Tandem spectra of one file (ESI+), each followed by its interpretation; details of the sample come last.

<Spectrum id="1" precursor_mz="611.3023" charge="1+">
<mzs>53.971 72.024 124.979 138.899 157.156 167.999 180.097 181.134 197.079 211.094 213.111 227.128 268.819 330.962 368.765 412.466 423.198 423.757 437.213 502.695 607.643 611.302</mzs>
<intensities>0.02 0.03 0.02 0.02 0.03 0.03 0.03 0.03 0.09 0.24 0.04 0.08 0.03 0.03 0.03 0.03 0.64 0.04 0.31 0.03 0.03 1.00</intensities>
<ion>"" "" "" "" "" "" "" "" "" "C9H16NaO4+" "C11H17O4+" "C12H19O4+" "" "" "" "" "C20H32NaO8+" "" "C21H34NaO8+" "" "" "C29H48NaO12+ precursor"</ion>
</Spectrum>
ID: C29H48NaO12+; most likely C29H48O12 as [M+Na]+. No structure assigned. This scan alone may not settle the call. Estimated probability 0.77. Retention time: 495 s.

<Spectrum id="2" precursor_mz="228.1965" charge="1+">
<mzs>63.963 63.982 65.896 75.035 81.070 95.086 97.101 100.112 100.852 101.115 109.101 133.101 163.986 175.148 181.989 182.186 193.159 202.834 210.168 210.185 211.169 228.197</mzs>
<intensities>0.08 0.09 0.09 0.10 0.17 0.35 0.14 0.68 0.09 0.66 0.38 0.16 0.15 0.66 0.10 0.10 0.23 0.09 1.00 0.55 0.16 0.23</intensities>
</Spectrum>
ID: Losses from the precursor: H2O to 210.185, H2O + NH3 to 193.159. Low-mass fragments fit 109.101 C8H13+, 100.112 C6H14N+, 97.101 C7H13+, 95.086 C7H11+, 81.070 C6H9+. No formula scored well. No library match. Retention time: 495 s.

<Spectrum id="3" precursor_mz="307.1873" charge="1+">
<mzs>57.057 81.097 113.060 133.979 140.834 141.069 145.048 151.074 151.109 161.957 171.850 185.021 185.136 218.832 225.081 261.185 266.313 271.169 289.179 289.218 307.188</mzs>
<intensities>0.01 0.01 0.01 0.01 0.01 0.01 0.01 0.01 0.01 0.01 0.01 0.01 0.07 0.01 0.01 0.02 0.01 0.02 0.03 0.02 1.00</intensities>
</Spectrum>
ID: The ion is C16H28NaO4+. This scan alone may not settle the call. Retention time: 496 s.

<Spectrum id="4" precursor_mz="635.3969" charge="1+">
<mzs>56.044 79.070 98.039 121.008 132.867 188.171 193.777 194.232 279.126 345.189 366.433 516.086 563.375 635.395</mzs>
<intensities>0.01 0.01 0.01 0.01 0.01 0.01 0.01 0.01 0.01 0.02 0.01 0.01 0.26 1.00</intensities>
<ion>"" "" "" "" "" "" "" "" "" "C17H29O7+" "" "" "" "C30H60NaO12+ precursor"</ion>
</Spectrum>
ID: C30H60NaO12+; most likely C30H60O12 as [M+Na]+. No structure assigned. This ion alone may not settle the call. Estimated probability 0.87. Retention time: 499 s.

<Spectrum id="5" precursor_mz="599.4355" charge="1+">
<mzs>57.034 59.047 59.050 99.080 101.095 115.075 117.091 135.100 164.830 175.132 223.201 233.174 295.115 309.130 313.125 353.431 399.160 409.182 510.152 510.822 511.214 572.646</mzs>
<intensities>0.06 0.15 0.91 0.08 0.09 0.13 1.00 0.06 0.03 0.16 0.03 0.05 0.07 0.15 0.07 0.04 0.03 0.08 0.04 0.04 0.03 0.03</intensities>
<ion>"C3H5O+" "" "C3H7O+" "C6H11O+" "C6H13O+" "C6H11O2+" "C6H13O2+" "C6H15O3+" "" "C9H19O3+" "" "C12H25O4+" "" "" "" "" "" "" "" "" "" ""</ion>
</Spectrum>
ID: Likely PPG (10), CC(O)COC(C)COC(C)COC(C)COC(C)COC(C)COC(C)COC(C)COC(C)COC(C)CO or a close isomer (C30H62O11, [M+H]+). Likely class: Organooxygen compounds. Estimated probability 0.84. Retention time: 500 s.
Possible structures for C30H62O11 [M+H]+ (probability): PPG (10), CC(O)COC(C)COC(C)COC(C)COC(C)COC(C)COC(C)COC(C)COC(C)COC(C)CO: 36%; something else: 64%

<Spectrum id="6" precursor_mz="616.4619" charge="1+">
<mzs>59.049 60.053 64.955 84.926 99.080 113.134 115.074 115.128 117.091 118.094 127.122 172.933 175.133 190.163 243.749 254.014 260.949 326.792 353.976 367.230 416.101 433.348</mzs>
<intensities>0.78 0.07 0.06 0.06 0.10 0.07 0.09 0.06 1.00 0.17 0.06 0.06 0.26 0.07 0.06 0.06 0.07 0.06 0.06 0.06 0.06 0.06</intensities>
<ion>"C3H7O+" "" "" "" "C6H11O+" "" "C6H11O2+" "" "C6H13O2+" "" "" "" "C9H19O3+" "" "" "" "" "" "" "" "" ""</ion>
</Spectrum>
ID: [M+NH4]+ of C30H62O11, probably PPG (10), CC(O)COC(C)COC(C)COC(C)COC(C)COC(C)COC(C)COC(C)COC(C)COC(C)CO. Estimated probability 0.82. Retention time: 500 s.
Possible structures for C30H62O11 [M+NH4]+ (probability): PPG (10), CC(O)COC(C)COC(C)COC(C)COC(C)COC(C)COC(C)COC(C)COC(C)COC(C)CO: 82%; something else: 18%

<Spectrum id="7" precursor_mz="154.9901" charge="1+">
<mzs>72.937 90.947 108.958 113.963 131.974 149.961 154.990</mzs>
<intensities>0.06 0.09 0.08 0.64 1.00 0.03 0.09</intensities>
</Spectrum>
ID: Reads as inorganic or metal-containing ion. Estimated probability 0.80. Retention time: 504 s.

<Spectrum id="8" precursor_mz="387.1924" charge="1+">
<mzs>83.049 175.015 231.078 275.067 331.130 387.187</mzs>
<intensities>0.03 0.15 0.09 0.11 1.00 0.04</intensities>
<ion>"" "C8H8KO2+" "C12H16KO2+" "C13H16KO4+" "C17H24KO4+ loss of C4H8" ""</ion>
</Spectrum>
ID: Ion formula probably C21H32KO4+. This ion alone may not settle the call. Estimated probability 0.67. Retention time: 505 s.

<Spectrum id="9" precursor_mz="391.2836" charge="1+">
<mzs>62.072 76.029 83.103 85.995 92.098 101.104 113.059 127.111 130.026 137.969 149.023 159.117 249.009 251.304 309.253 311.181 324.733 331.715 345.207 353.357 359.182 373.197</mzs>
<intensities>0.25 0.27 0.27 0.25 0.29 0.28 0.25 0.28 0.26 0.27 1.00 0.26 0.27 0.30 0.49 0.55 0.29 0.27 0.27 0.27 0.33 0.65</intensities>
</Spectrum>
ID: C24H39O4+; most likely C24H38O4 as [M+H]+. No structure assigned. Retention time: 506 s.

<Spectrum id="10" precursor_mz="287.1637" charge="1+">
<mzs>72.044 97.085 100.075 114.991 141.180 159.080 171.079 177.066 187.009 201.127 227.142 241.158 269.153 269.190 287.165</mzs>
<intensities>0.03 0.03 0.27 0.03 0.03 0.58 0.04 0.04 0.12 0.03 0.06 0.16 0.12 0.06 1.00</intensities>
<ion>"" "" "" "" "" "C11H11O+" "C12H11O+" "" "" "C14H17O+ loss of C4H6O2" "C16H19O+ loss of C2H4O2" "C17H21O+ loss of CH2O2" "C18H21O2+ loss of H2O" "" "C18H23O3+ precursor"</ion>
</Spectrum>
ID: C18H23O3+; most likely C18H22O3 as [M+H]+. No structure assigned. Estimated probability 0.71. Retention time: 506 s.
Possible structures (probability): Cc1ccc2c(c1)C(=O)CC1C(C)(C(=O)O)CCCC21C as [M+H]+: 7%; CC1(C(=O)O)CCCC2(C)c3cc(O)c(CO)cc3CCC12 as [M+H-H2O]+: 3%; something else: 90%

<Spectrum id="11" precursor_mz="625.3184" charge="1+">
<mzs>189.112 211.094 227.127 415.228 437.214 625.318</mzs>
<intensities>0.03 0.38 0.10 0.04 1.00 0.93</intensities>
<ion>"" "C9H16NaO4+" "C12H19O4+" "C19H36NaO8+" "C21H34NaO8+" "C30H50NaO12+ precursor"</ion>
</Spectrum>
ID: Ion formula probably C30H50NaO12+. Retention time: 509 s.

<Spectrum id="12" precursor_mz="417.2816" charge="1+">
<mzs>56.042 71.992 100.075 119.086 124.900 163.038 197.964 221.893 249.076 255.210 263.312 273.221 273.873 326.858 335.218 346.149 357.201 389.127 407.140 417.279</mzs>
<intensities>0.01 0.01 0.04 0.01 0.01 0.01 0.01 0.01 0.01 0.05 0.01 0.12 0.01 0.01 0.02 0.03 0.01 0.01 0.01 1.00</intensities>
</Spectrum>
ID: Ion formula probably C20H42NaO7+. This ion alone may not settle the call. Retention time: 517 s.

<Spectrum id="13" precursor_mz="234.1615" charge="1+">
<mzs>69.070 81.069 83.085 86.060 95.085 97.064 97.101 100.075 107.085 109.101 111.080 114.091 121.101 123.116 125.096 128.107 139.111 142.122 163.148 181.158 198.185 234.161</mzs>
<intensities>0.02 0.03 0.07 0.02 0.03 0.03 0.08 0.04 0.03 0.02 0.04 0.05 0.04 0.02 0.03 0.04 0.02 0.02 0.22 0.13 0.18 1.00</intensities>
<ion>"C5H9+" "C6H9+" "C6H11+" "C4H8NO+" "C7H11+" "C6H9O+" "C7H13+" "C5H10NO+" "C8H11+" "C8H13+" "C7H11O+" "C6H12NO+" "C9H13+" "C9H15+" "C8H13O+" "C7H14NO+" "" "C8H16NO+ loss of C4H9Cl" "" "" "C12H24NO+ loss of HCl" "C12H25ClNO+ precursor"</ion>
</Spectrum>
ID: Ion formula probably C12H25ClNO+. Estimated probability 0.79. Retention time: 521 s.

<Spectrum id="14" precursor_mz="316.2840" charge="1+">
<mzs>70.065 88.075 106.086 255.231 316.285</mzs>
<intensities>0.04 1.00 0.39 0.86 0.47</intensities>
<ion>"C4H8N+" "C4H10NO+" "C4H12NO2+" "C16H31O2+ loss of C2H7NO" "C18H38NO3+ precursor"</ion>
</Spectrum>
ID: Likely N,N-bis(2-hydroxyethyl)tetradecanamide, CCCCCCCCCCCCCC(=O)N(CCO)CCO or a close isomer (C18H37NO3, [M+H]+). Estimated probability 0.72. Retention time: 522 s.
Possible structures for C18H37NO3 [M+H]+ (probability): N,N-bis(2-hydroxyethyl)tetradecanamide, CCCCCCCCCCCCCC(=O)N(CCO)CCO: 72%; something else: 28%

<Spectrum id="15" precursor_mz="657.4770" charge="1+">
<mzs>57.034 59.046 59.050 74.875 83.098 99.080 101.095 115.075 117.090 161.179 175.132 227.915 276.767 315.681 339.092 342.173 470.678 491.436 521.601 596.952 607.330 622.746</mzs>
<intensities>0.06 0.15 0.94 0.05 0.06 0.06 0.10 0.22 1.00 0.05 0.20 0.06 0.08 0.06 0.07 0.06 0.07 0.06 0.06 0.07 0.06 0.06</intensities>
<ion>"C3H5O+" "" "C3H7O+" "" "" "C6H11O+" "C6H13O+" "C6H11O2+" "C6H13O2+" "" "C9H19O3+" "" "" "" "" "" "" "" "" "" "" ""</ion>
</Spectrum>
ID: [M+H]+ of C33H68O12, probably PPG (11), CC(O)COC(C)COC(C)COC(C)COC(C)COC(C)COC(C)COC(C)COC(C)COC(C)COC(C)CO. Estimated probability 0.86. Retention time: 525 s.
Possible structures for C33H68O12 [M+H]+ (probability): PPG (11), CC(O)COC(C)COC(C)COC(C)COC(C)COC(C)COC(C)COC(C)COC(C)COC(C)COC(C)CO: 86%; something else: 14%

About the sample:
Source given for the study: environmental samples
MS platform: LTQ Orbitrap Elite
Study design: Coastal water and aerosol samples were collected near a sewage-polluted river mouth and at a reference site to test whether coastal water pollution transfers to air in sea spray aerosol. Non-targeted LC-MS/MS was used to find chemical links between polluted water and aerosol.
Material: sea spray aerosol on filter
Dataset: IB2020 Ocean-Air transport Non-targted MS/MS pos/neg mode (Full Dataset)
